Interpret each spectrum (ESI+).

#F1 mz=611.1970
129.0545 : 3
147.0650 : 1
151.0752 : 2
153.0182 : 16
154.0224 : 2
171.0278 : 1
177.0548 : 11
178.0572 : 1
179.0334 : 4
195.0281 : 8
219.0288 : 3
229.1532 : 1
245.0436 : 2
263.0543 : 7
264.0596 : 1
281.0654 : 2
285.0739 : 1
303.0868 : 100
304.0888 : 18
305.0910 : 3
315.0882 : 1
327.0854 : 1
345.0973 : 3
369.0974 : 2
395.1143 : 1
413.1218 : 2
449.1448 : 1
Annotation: [M+H]+ of C28H34O15; a weak lead is Hesperidin, COc1ccc(C2CC(=O)c3c(O)cc(OC4OC(COC5OC(C)C(O)C(O)C5O)C(O)C(O)C4O)cc3O2)cc1O or something close to it. (p = 0.52). RT 4.5 min.
Chance of each structure for C28H34O15 [M+H]+: Hesperidin, COc1ccc(C2CC(=O)c3c(O)cc(OC4OC(COC5OC(C)C(O)C(O)C5O)C(O)C(O)C4O)cc3O2)cc1O, p=0.52; Neohesperidin, COc1ccc(C2CC(=O)c3c(O)cc(OC4OC(CO)C(O)C(O)C4OC4OC(C)C(O)C(O)C4O)cc3O2)cc1O, p=0.15; other, p=0.33
Fragment ions: 303.0868 C16H15O6+; 263.0543 C13H11O6+; 195.0281 C9H7O5+; 177.0548 C10H9O3+; 153.0182 C7H5O4+

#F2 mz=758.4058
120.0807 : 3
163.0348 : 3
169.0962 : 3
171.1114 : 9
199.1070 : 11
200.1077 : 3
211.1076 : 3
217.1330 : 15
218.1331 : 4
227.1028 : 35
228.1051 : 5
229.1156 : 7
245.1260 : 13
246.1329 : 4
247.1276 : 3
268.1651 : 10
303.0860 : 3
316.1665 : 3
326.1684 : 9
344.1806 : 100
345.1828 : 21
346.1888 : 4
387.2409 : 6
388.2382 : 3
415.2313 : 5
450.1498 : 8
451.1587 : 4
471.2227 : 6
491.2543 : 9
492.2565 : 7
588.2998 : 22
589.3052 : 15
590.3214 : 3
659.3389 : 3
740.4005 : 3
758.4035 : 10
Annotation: C37H56N7O10+; most likely C37H55N7O10 as [M+H]+. No structure assigned. Likely class: Carboxylic acids and derivatives. (p = 0.86). RT 4.5 min.
Chance of each structure for C37H55N7O10 [M+H]+: CC(NC(=O)C(N)C(C)C)C(=O)N1CCCC1C(=O)NC(Cc1ccccc1)C(=O)N1CCCC1C(=O)NC(CCC(=O)O)C(=O)NC(C(=O)O)C(C)C (in silico), p=0.22; other, p=0.78
Fragment ions: 758.4035 C37H56N7O10+ precursor; 450.1498 C20H24N3O9+; 387.2409 C26H31N2O+; 268.1651 C13H22N3O3+; 217.1330 C13H17N2O+; 199.1070 C9H15N2O3+

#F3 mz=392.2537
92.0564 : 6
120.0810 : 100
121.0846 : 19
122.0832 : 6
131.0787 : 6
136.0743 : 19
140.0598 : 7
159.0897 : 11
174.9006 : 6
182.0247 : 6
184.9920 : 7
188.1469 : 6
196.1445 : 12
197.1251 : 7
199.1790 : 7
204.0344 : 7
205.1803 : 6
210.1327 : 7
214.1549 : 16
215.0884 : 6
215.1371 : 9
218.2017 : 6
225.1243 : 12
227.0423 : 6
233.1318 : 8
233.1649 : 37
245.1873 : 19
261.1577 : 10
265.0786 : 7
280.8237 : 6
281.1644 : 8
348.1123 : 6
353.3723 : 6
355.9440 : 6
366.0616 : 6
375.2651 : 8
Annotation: C21H34N3O4+; most likely C21H33N3O4 as [M+H]+. No structure assigned. (p = 0.78). RT 4.6 min.
Chance of each structure for C21H33N3O4 [M+H]+: Phe-Ile-Ile, CCC(C)C(NC(=O)C(NC(=O)C(N)Cc1ccccc1)C(C)CC)C(=O)O, p=0.21; Phe-Leu-Ile, CCC(C)C(NC(=O)C(CC(C)C)NC(=O)C(N)Cc1ccccc1)C(=O)O, p=0.15; Phe-Leu-Leu, CC(C)CC(NC(=O)C(CC(C)C)NC(=O)C(N)Cc1ccccc1)C(=O)O, p=0.08; Phe-Ile-Leu, CCC(C)C(NC(=O)C(N)Cc1ccccc1)C(=O)NC(CC(C)C)C(=O)O, p=0.06; Ile-Phe-Leu, CCC(C)C(N)C(=O)NC(Cc1ccccc1)C(=O)NC(CC(C)C)C(=O)O, p=0.04; other, p=0.46
Fragment ions: 281.1644 C18H21N2O+; 261.1577 C15H21N2O2+; 245.1873 C15H23N3+•; 233.1649 C14H21N2O+; 233.1318 C18H17+; 225.1243 C11H17N2O3+; 215.1371 C10H19N2O3+; 214.1549 C10H20N3O2+; 205.1803 C11H25O3+; 199.1790 C11H23N2O+; 196.1445 C10H18N3O+; 136.0743 C8H10NO+; 120.0810 C8H10N+

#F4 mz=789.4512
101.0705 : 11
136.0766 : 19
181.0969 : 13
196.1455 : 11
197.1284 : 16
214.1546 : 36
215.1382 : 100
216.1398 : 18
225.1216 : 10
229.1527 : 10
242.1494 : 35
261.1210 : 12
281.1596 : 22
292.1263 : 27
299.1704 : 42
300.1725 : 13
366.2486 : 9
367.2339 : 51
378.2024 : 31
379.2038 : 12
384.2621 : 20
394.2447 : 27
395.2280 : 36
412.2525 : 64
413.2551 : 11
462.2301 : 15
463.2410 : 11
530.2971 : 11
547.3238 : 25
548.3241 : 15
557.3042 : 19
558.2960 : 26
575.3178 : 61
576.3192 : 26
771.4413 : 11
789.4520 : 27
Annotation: C38H61N8O10+; most likely C38H60N8O10 as [M+H]+. No structure assigned. (p = 0.80). RT 4.6 min.
Fragment ions: 789.4520 C38H61N8O10+ precursor; 771.4413 C38H59N8O9+ (H2O lost); 242.1494 C11H20N3O3+; 215.1382 C10H19N2O3+; 214.1546 C10H20N3O2+; 197.1284 C10H17N2O2+; 181.0969 C9H13N2O2+; 101.0705 C4H9N2O+

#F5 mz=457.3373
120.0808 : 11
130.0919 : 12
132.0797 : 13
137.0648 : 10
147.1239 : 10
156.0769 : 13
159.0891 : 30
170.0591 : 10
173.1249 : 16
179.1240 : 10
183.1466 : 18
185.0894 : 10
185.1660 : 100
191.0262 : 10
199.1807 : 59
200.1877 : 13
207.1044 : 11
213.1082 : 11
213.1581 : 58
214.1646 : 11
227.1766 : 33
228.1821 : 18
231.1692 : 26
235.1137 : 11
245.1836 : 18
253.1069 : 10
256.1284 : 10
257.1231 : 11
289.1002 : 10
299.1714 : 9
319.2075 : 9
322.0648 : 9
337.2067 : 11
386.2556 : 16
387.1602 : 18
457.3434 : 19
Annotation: C23H45N4O5+; most likely C23H44N4O5 as [M+H]+. No structure assigned. This scan alone may not settle the call. (p = 0.90). RT 4.7 min.
Fragment ions: 299.1714 C13H23N4O4+; 257.1231 C10H17N4O4+; 256.1284 C11H18N3O4+; 245.1836 C12H25N2O3+; 231.1692 C11H23N2O3+; 213.1581 C11H21N2O2+; 207.1044 C15H13N+•; 199.1807 C11H23N2O+; 170.0591 C11H8NO+; 156.0769 C6H10N3O2+; 147.1239 C5H15N4O+; 132.0797 C9H10N+; 120.0808 C8H10N+

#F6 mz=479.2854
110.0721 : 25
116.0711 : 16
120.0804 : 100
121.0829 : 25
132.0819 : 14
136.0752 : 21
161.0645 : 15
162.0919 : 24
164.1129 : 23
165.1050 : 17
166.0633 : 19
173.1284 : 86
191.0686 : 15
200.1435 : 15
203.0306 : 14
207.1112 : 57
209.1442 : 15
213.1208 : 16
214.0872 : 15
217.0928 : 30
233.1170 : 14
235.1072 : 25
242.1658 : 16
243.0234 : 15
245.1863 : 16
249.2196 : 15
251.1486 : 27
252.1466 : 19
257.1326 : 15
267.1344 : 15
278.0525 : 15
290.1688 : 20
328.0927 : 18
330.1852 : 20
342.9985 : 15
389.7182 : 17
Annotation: Small ions: 120.0804 C8H10N+, 116.0711 C5H10NO2+. RT 4.8 min.

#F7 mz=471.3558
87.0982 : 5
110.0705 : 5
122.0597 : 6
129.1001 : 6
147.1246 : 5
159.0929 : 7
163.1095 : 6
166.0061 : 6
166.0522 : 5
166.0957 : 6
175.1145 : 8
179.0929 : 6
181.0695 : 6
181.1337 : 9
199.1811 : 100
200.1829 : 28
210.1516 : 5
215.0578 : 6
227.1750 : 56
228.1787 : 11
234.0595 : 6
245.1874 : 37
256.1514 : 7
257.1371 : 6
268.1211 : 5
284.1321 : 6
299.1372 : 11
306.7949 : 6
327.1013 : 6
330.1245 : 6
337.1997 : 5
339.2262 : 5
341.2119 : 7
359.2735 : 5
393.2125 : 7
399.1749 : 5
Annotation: Small ions: 147.1246 C5H15N4O+, 110.0705 C5H8N3+. RT 5.0 min.

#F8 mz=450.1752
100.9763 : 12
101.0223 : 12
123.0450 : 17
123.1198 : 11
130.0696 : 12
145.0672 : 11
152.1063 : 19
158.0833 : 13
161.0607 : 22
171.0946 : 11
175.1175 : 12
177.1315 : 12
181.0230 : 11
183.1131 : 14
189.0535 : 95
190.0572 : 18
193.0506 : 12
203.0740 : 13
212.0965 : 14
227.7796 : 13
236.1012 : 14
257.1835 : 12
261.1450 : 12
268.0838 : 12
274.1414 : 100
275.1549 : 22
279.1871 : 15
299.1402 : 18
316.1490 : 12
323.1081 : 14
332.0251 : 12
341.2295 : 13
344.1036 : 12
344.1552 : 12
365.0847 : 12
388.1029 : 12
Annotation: Ion formula C22H28NO9+; adduct and structure open. This scan alone may not settle the call. RT 5.0 min.

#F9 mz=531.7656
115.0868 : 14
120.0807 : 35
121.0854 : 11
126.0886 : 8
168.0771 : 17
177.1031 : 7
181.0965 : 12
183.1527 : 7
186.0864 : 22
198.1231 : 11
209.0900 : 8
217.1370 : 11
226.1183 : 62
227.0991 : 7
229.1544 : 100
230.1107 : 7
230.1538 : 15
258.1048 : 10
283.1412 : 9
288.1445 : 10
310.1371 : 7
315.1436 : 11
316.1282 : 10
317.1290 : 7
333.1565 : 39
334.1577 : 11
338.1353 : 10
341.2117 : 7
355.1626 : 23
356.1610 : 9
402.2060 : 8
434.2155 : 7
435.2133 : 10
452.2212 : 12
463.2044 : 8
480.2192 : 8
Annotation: Small ions: 120.0807 C8H10N+, 115.0868 C5H11N2O+. RT 5.0 min.

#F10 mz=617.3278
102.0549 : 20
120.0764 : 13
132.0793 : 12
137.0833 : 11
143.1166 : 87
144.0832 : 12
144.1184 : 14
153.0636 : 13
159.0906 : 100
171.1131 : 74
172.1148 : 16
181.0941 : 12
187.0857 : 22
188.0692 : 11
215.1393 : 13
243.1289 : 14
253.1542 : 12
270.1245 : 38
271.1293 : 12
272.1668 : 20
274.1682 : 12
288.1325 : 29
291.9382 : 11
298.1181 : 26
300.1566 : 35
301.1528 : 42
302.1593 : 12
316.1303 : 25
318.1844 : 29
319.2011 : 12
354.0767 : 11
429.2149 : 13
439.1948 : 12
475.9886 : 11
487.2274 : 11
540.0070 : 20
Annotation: Best ion formula, uncertain: C30H45N6O8+. (p = 0.52). RT 5.1 min.
Fragment ions: 487.2274 C23H31N6O6+; 319.2011 C18H27N2O3+; 318.1844 C22H24NO+; 301.1528 C17H21N2O3+; 298.1181 C16H16N3O3+; 288.1325 C15H18N3O3+; 274.1682 C16H22N2O2+•; 253.1542 C13H21N2O3+; 243.1289 C6H19N4O6+; 215.1393 C10H19N2O3+; 188.0692 C11H10NO2+; 187.0857 C11H11N2O+; 171.1131 C8H15N2O2+; 159.0906 C10H11N2+; 143.1166 C7H15N2O+; 137.0833 C8H11NO+•; 120.0764 C3H10N3O2+; 102.0549 C4H8NO2+

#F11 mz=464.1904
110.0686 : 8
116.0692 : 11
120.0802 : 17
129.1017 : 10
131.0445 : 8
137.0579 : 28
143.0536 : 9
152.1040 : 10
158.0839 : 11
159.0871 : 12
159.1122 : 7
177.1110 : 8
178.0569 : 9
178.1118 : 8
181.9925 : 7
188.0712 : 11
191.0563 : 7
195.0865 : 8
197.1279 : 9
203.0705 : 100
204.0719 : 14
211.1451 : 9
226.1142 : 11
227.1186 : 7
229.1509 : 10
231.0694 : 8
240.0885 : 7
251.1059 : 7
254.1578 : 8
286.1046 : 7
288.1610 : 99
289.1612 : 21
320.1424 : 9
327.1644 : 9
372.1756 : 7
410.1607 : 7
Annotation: Ion formula C23H30NO9+; adduct and structure open. This scan alone may not settle the call. RT 5.1 min.

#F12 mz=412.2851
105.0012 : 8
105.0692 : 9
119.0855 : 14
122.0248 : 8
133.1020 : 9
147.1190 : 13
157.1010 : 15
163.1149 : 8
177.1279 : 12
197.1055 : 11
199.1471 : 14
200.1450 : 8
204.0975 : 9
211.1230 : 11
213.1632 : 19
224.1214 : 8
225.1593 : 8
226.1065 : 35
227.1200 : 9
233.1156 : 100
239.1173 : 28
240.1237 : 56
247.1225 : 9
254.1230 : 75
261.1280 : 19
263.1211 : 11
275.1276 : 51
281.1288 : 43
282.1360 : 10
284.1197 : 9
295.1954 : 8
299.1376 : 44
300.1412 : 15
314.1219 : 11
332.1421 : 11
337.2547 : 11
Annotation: Mass differences fit C2H5NO2 to 337.2547. Small ions: 157.1010 C12H13+, 133.1020 C10H13+, 119.0855 C9H11+, 105.0692 C8H9+. RT 5.2 min.

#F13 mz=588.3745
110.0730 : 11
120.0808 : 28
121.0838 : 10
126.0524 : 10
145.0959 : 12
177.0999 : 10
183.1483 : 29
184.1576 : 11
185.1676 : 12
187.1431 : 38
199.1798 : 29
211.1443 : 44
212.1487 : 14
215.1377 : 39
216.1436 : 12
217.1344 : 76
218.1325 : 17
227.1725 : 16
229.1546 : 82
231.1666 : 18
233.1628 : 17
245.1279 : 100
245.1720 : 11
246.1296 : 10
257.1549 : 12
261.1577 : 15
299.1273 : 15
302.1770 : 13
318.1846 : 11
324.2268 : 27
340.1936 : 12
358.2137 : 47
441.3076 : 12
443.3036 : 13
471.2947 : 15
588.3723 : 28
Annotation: Best ion formula, uncertain: C31H50N5O6+. (p = 0.56). RT 5.2 min.
Chance of each structure for C31H49N5O6 [M+H]+: CCC(C)C(NC(=O)C(NC(=O)C1CCCN1C(=O)C(N)Cc1ccccc1)C(C)CC)C(=O)NC(C(=O)O)C(C)C, p=0.15; CCC(C)C(NC(=O)C1CCCN1C(=O)C(N)Cc1ccccc1)C(=O)NC(CC(C)C)C(=O)NC(C(=O)O)C(C)C, p=0.07; other, p=0.78
Fragment ions: 588.3723 C31H50N5O6+ precursor; 471.2947 C26H39N4O4+; 324.2268 C17H30N3O3+; 318.1846 C22H24NO+; 302.1770 C21H22N2+•; 245.1279 C14H17N2O2+; 229.1546 C11H21N2O3+; 217.1344 C13H17N2O+; 215.1377 C10H19N2O3+; 211.1443 C11H19N2O2+; 199.1798 C11H23N2O+; 187.1431 C9H19N2O2+; 183.1483 C10H19N2O+; 145.0959 C6H13N2O2+; 126.0524 C4H6N4O+•; 120.0808 C8H10N+

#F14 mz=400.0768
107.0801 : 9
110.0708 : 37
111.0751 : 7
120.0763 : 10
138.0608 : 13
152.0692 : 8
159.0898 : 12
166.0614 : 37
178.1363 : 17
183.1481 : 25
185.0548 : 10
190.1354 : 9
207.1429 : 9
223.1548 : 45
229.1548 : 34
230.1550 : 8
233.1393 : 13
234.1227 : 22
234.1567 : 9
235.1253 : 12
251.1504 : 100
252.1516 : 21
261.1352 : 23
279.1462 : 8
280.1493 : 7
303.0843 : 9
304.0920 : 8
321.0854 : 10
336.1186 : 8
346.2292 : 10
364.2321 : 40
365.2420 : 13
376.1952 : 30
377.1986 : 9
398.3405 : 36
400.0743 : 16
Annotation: Small ions: 107.0801 C3H11N2O2+. RT 5.3 min.

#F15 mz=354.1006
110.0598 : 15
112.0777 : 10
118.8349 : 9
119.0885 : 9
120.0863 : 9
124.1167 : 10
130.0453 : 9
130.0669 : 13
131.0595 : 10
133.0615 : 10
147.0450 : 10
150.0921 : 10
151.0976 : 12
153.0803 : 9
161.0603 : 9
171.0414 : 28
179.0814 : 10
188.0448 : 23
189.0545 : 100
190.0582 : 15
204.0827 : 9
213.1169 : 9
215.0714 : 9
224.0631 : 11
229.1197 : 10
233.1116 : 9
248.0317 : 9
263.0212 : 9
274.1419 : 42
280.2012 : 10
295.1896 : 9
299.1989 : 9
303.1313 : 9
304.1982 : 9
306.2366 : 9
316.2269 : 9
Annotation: C16H20NO6S+; most likely C16H19NO6S as [M+H]+. No structure assigned. This scan alone may not settle the call. (p = 0.92). RT 5.3 min.
Chance of each structure for C16H19NO6S [M+H]+: O=C(C=CC=Cc1ccc(O)c(OS(=O)(=O)O)c1)N1CCCCC1 (in silico), p=0.08; O=C(C=CC=Cc1ccc(OS(=O)(=O)O)c(O)c1)N1CCCCC1 (in silico), p=0.06; other, p=0.86
Fragment ions: 274.1419 C16H20NO3+ (SO3 lost); 204.0827 C12H14NS+; 189.0545 C11H9O3+; 161.0603 C10H9O2+; 119.0885 C6H15S+; 110.0598 C6H8NO+

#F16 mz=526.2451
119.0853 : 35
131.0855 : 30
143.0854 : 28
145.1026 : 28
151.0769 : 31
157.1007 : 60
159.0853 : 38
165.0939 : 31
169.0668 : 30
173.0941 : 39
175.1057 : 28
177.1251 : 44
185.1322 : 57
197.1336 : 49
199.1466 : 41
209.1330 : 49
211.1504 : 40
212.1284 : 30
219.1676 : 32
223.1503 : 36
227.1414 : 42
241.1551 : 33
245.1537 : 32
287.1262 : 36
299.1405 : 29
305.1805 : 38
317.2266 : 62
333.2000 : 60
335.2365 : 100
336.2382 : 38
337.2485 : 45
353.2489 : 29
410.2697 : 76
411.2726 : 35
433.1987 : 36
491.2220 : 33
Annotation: Best ion formula, uncertain: C26H40NO8S+. This scan alone may not settle the call. (p = 0.75). RT 5.5 min.
Chance of each structure for C26H41NO9S [M+H-H2O]+: Glycocholenate sulfate, CC(C=CC(=O)NCC(=O)O)C1CCC2C3C(O)CC4CC(OS(=O)(=O)O)CCC4(C)C3CC(O)C12C, p=0.10; other, p=0.90
Fragment ions: 410.2697 C23H40NO3S+; 335.2365 C24H31O+; 317.2266 C24H29+; 287.1262 C17H19O4+; 245.1537 C16H21O2+; 227.1414 C16H19O+; 223.1503 C14H23S+; 212.1284 C11H18NO3+; 211.1504 C13H23S+; 209.1330 C16H17+; 199.1466 C15H19+; 185.1322 C14H17+; 169.0668 C9H13OS+; 165.0939 C7H17O2S+; 157.1007 C12H13+; 143.0854 C11H11+; 131.0855 C10H11+; 119.0853 C9H11+

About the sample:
The study covers: Homo sapiens, Rattus norvegicus
Instrument: maXis
Preparation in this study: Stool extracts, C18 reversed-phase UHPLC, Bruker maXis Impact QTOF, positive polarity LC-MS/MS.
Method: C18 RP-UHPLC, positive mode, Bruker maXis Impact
Material: stool
Title: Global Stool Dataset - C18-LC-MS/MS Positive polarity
Tags: Stool
